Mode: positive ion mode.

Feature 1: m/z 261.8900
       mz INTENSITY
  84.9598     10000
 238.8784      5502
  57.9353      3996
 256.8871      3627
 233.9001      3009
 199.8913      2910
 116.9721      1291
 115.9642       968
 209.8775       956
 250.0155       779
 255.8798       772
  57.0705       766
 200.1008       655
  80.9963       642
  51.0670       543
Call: Reads as inorganic or metal-containing ion. (p = 0.80). RT 11.9 min.

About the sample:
Sample origin: Mus musculus
Mass spectrometer: Q Exactive
Preparation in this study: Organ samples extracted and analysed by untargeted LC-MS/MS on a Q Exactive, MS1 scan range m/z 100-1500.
Material: brain
Sex: female
Data set: ABX 3D Mouse Plates 22-28
Tags: 3DMouse
Repository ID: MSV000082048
